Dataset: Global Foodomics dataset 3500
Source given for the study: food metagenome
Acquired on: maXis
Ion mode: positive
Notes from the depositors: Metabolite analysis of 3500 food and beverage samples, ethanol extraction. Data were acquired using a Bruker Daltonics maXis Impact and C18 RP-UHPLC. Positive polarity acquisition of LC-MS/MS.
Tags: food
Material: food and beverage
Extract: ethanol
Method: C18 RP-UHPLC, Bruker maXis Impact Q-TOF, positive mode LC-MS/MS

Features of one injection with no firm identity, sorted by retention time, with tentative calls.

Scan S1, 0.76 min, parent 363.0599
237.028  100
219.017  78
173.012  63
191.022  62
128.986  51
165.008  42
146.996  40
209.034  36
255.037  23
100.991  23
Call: Reads as metal adduct ion.

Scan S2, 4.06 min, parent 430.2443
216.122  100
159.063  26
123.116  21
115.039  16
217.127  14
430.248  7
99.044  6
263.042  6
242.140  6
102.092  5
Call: Small ions: 115.039 C5H7O3+, 99.044 C5H7O2+.

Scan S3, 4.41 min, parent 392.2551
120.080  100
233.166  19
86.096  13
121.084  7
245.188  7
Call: Tentatively Phe-Leu-Ile, CCC(C)C(NC(=O)C(CC(C)C)NC(=O)C(N)Cc1ccccc1)C(=O)O or a related isomer (C21H33N3O4, [M+H]+). Likely class: Polypeptides.
Fragment ions: 233.166 C14H21N2O+; 120.080 C8H10N+; 86.096 C5H12N+

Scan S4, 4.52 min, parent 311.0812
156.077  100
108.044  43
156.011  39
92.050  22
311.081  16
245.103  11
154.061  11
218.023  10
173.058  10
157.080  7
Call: Likely Sulfadimethoxine, COc1cc(NS(=O)(=O)c2ccc(N)cc2)nc(OC)n1 (C12H14N4O4S, [M+H]+). Likely class: Benzene and substituted derivatives.
Structure candidates for C12H14N4O4S [M+H]+, most likely first: 79% Sulfadimethoxine, COc1cc(NS(=O)(=O)c2ccc(N)cc2)nc(OC)n1; 9% sulphamoprine, COc1cc(OC)nc(NS(=O)(=O)c2ccc(N)cc2)n1; 5% Sulfadoxine, COc1ncnc(NS(=O)(=O)c2ccc(N)cc2)c1OC; 7% something else
Fragment ions: 311.081 C12H15N4O4S+ precursor; 245.103 C12H13N4O2+ (H2O2S lost); 218.023 C6H8N3O4S+ (piece *S(=O)(=O)Nc1cc(OC)nc(OC)n1); 173.058 C9H7N3O+•; 156.077 C6H10N3O2+ (piece *Nc1cc(OC)nc(OC)n1); 156.011 C6H6NO2S+ (piece *S(=O)(=O)c1ccc(N)cc1); 154.061 C6H8N3O2+ (piece *Nc1cc(OC)nc(OC)n1); 108.044 C6H6NO+; 92.050 C6H6N+ (piece *c1ccc(N)cc1)

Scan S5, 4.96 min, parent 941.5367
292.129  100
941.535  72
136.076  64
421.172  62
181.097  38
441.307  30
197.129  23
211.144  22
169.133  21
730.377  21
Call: Small ions: 136.076 C8H10NO+. Often a marker: 136.076 (tyrosine immonium); isomers are possible.

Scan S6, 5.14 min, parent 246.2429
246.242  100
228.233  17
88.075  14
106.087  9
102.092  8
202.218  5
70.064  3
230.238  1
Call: Composition C14H32NO2+; not identified further.

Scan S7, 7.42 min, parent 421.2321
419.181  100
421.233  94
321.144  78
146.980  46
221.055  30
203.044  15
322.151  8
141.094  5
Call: Ion C18H39NaO7P+, likely [M+Na]+ of C18H39O7P; structure open.

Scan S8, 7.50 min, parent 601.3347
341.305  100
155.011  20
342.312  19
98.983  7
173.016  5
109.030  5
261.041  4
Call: Probably LPI 18:0, C27H53O12P, as [M+H]+.
Fragment ions: 341.305 C21H41O3+; 155.011 C3H8O5P+; 98.983 H4O4P+

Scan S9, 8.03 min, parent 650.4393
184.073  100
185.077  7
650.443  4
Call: Probably PC 25:1;O, C33H64NO9P, as [M+H]+.
Fragment ions: 650.443 C33H65NO9P+ precursor; 184.073 C5H15NO4P+

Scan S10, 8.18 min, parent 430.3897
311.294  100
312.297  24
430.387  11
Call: Tentatively bis(2-hydroxyethyl)-methyl-(2-octadecanoyloxyethyl)azanium, CCCCCCCCCCCCCCCCCC(=O)OCC[N+](C)(CCO)CCO or a related isomer (C25H52NO4, [M]+).
Structure candidates, most likely first: 62% bis(2-hydroxyethyl)-methyl-(2-octadecanoyloxyethyl)azanium, CCCCCCCCCCCCCCCCCC(=O)OCC[N+](C)(CCO)CCO as [M]+; 4% 2-(2-prop-2-enoxyethoxy)ethyl octadecanoate, C=CCOCCOCCOC(=O)CCCCCCCCCCCCCCCCC as [M+NH4]+; 3% 2-[2-[2-(methylamino)ethoxy]ethoxy]ethyl octadecanoate, CCCCCCCCCCCCCCCCCC(=O)OCCOCCOCCNC as [M+H]+; 31% something else
Fragment ions: 430.387 C25H52NO4+ precursor; 311.294 C20H39O2+

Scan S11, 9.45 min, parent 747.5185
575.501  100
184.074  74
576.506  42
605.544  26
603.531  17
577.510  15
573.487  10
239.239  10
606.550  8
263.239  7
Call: No annotation.

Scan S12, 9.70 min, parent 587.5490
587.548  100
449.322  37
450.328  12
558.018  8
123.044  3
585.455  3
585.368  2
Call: Composition C36H72N2NaO2+; not identified further. Another ion of the same compound would help confirm this.

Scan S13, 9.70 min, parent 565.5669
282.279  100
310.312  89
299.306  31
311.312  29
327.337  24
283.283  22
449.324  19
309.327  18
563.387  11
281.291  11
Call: Tentative composition C36H73N2O2+. The call may need more than this one scan.

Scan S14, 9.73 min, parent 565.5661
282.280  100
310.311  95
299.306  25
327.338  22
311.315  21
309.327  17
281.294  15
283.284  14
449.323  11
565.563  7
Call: Tentatively N-[2-(hexadecanoylamino)ethyl]octadecanamide, CCCCCCCCCCCCCCCCCC(=O)NCCNC(=O)CCCCCCCCCCCCCCC or a related isomer (C36H72N2O2, [M+H]+). Likely class: Fatty Acyls.
Structure candidates for C36H72N2O2 [M+H]+, most likely first: 42% N-[2-(hexadecanoylamino)ethyl]octadecanamide, CCCCCCCCCCCCCCCCCC(=O)NCCNC(=O)CCCCCCCCCCCCCCC; 58% something else
Fragment ions: 565.563 C36H73N2O2+ precursor; 327.338 C20H43N2O+; 310.311 C20H40NO+; 309.327 C20H41N2+; 299.306 C18H39N2O+; 282.280 C18H36NO+; 281.294 C18H37N2+

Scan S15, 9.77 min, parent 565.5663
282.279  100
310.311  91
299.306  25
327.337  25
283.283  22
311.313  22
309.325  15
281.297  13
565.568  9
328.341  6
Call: Tentatively N-[2-(hexadecanoylamino)ethyl]octadecanamide, CCCCCCCCCCCCCCCCCC(=O)NCCNC(=O)CCCCCCCCCCCCCCC or a related isomer (C36H72N2O2, [M+H]+). Likely class: Fatty Acyls.
Structure candidates for C36H72N2O2 [M+H]+, most likely first: 43% N-[2-(hexadecanoylamino)ethyl]octadecanamide, CCCCCCCCCCCCCCCCCC(=O)NCCNC(=O)CCCCCCCCCCCCCCC; 57% something else
Fragment ions: 565.568 C36H73N2O2+ precursor; 327.337 C20H43N2O+; 310.311 C20H40NO+; 309.325 C20H41N2+; 299.306 C18H39N2O+; 282.279 C18H36NO+

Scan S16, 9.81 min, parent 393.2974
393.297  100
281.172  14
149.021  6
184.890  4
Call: Ion C22H42NaO4+, likely [M+Na]+ of C22H42O4; structure open.
Structure candidates for C22H42O4 [M+Na]+, most likely first: 44% Di(2-ethylhexyl) adipate, CCCCC(CC)COC(=O)CCCCC(=O)OCC(CC)CCCC; 19% Dioctyl adipate, CCCCCCCCOC(=O)CCCCC(=O)OCCCCCCCC; 37% something else
Fragment ions: 393.297 C22H42NaO4+ precursor; 281.172 C14H26NaO4+

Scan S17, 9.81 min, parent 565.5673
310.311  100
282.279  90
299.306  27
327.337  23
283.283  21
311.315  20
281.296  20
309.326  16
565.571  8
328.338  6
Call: Tentatively N-[2-(hexadecanoylamino)ethyl]octadecanamide, CCCCCCCCCCCCCCCCCC(=O)NCCNC(=O)CCCCCCCCCCCCCCC or a related isomer (C36H72N2O2, [M+H]+). Likely class: Fatty Acyls.
Structure candidates for C36H72N2O2 [M+H]+, most likely first: 43% N-[2-(hexadecanoylamino)ethyl]octadecanamide, CCCCCCCCCCCCCCCCCC(=O)NCCNC(=O)CCCCCCCCCCCCCCC; 57% something else
Fragment ions: 565.571 C36H73N2O2+ precursor; 327.337 C20H43N2O+; 310.311 C20H40NO+; 309.326 C20H41N2+; 299.306 C18H39N2O+; 282.279 C18H36NO+; 281.296 C18H37N2+

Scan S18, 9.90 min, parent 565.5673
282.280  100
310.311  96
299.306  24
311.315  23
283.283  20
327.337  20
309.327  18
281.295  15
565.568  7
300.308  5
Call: Tentatively N-[2-(hexadecanoylamino)ethyl]octadecanamide, CCCCCCCCCCCCCCCCCC(=O)NCCNC(=O)CCCCCCCCCCCCCCC or a related isomer (C36H72N2O2, [M+H]+). Likely class: Fatty Acyls.
Structure candidates for C36H72N2O2 [M+H]+, most likely first: 43% N-[2-(hexadecanoylamino)ethyl]octadecanamide, CCCCCCCCCCCCCCCCCC(=O)NCCNC(=O)CCCCCCCCCCCCCCC; 57% something else
Fragment ions: 565.568 C36H73N2O2+ precursor; 327.337 C20H43N2O+; 310.311 C20H40NO+; 309.327 C20H41N2+; 299.306 C18H39N2O+; 282.280 C18H36NO+; 281.295 C18H37N2+

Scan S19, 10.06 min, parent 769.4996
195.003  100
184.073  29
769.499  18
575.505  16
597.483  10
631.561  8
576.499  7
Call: Ion C40H75NaO10P+, likely [M+Na]+ of C40H75O10P; structure open. Likely class: Glycerophospholipids.
Fragment ions: 769.499 C40H75NaO10P+ precursor; 575.505 C37H67O4+; 195.003 C3H9NaO6P+; 184.073 C9H12O4+•

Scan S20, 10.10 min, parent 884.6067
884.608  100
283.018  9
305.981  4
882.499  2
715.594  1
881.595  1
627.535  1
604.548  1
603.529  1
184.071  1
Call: Composition C46H87NNaO13+; not identified further. Another ion of the same compound would help confirm this.

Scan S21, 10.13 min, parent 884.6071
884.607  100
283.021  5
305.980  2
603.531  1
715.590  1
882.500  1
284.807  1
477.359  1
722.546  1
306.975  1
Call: A weak lead: Hex2Cer 34:1;O2, C46H87NO13, [M+Na]+. Another ion of the same compound would help confirm this.
Fragment ions: 884.607 C46H87NNaO13+ precursor; 603.531 C37H72NaO4+; 477.359 C29H49O5+

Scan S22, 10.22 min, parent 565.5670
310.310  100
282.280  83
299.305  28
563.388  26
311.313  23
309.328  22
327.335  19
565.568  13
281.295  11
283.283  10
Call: Tentative composition C36H73N2O2+. The call may need more than this one scan.
Structure candidates for C36H72N2O2 [M+H]+, most likely first: 11% N-[2-(hexadecanoylamino)ethyl]octadecanamide, CCCCCCCCCCCCCCCCCC(=O)NCCNC(=O)CCCCCCCCCCCCCCC; 5% CCCCCCCCCCCCCCCC(=O)NCCN(CC)C(=O)CCCCCCCCCCCCCCC (in silico); 84% something else
Fragment ions: 565.568 C36H73N2O2+ precursor; 310.310 C20H40NO+; 299.305 C18H39N2O+; 282.280 C18H36NO+; 281.295 C18H37N2+

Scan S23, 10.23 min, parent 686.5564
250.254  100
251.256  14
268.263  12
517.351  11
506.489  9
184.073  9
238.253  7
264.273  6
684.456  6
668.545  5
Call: Formula candidates: C39H76NO8+ 0.87. If right, neutral C39H75NO8, [M+H]+. If C39H76NO8+: fragment formulas: 668.545 C39H74NO7+, 268.263 C17H34NO+, 250.254 C17H32N+, 238.253 C16H32N+.

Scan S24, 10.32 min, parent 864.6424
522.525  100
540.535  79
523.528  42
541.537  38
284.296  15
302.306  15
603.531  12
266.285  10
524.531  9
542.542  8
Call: A weak lead: Hex2Cer 34:0;O2, C46H89NO13, [M+H]+.
Fragment ions: 540.535 C34H70NO3+; 522.525 C34H68NO2+; 302.306 C18H40NO2+; 284.296 C18H38NO+; 266.285 C18H36N+

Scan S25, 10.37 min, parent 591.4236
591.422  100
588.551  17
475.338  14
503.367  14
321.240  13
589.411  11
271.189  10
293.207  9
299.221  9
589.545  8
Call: Tentative composition C33H60NaO7+. A better scan would help confirm this.

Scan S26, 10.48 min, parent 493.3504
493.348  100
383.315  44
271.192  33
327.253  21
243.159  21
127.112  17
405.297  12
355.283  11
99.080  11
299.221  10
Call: Ion C27H50NaO6+, likely [M+Na]+ of C27H50O6; structure open. Likely class: Glycerolipids.
Fragment ions: 493.348 C27H50NaO6+ precursor; 405.297 C23H42NaO4+ (C4H8O2 lost); 383.315 C23H43O4+; 355.283 C19H40NaO4+; 327.253 C19H35O4+; 299.221 C17H31O4+; 243.159 C13H23O4+; 127.112 C8H15O+; 99.080 C6H11O+

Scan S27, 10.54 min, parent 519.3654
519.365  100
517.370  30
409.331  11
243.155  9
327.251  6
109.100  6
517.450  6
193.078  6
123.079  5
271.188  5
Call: Tentative composition C29H52NaO6+. A better scan would help confirm this.

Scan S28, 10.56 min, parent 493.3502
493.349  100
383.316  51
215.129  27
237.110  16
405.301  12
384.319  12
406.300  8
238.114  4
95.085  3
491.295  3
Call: Tentative composition C27H50NaO6+.
Fragment ions: 493.349 C27H50NaO6+ precursor; 405.301 C25H41O4+ (C2H9NaO2 lost); 383.316 C23H43O4+; 237.110 C11H18NaO4+; 215.129 C11H19O4+

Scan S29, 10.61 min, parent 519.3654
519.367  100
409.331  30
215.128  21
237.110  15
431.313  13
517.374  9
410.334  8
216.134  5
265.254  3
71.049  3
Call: Tentative composition C29H52NaO6+.
Fragment ions: 519.367 C29H52NaO6+ precursor; 431.313 C25H44NaO4+ (C4H8O2 lost); 409.331 C25H45O4+; 265.254 C18H33O+; 237.110 C11H18NaO4+; 215.128 C11H19O4+; 71.049 C4H7O+

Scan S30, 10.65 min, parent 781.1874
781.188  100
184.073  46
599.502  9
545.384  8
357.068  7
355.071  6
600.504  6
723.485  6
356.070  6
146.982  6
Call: Reads as siloxane background ion. A better scan would help confirm this.

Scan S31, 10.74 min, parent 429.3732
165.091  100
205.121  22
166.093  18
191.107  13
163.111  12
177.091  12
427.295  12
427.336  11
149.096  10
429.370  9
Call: Composition C29H49O2+; not identified further. Likely class: Prenol lipids. A better scan would help confirm this.
Structure candidates for C29H48O2 [M+H]+, most likely first: 23% Cc1c(C)c2c(c(C)c1O)CCC(C)(C=CCC(C)CCCC(C)CCCC(C)C)O2; 77% something else
Fragment ions: 429.370 C29H49O2+ precursor; 191.107 C12H15O2+; 177.091 C11H13O2+; 165.091 C10H13O2+; 163.111 C11H15O+; 149.096 C10H13O+

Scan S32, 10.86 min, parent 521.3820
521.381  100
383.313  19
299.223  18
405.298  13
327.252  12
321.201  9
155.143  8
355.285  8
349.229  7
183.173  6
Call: Composition C29H54NaO6+; not identified further. A better scan would help confirm this.

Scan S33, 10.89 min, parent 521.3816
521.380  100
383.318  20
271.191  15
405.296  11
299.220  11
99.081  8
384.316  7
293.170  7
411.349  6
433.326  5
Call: Composition C29H54NaO6+; not identified further. A better scan would help confirm this.

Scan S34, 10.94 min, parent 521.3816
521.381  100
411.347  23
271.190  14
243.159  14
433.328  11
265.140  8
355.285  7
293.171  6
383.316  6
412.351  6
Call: Ion C29H54NaO6+, likely [M+Na]+ of C29H54O6; structure open. Likely class: Glycerolipids.
Fragment ions: 521.381 C29H54NaO6+ precursor; 433.328 C25H46NaO4+ (C4H8O2 lost); 411.347 C25H47O4+; 383.316 C23H43O4+; 355.285 C21H39O4+; 293.171 C15H26NaO4+; 271.190 C15H27O4+; 243.159 C13H23O4+
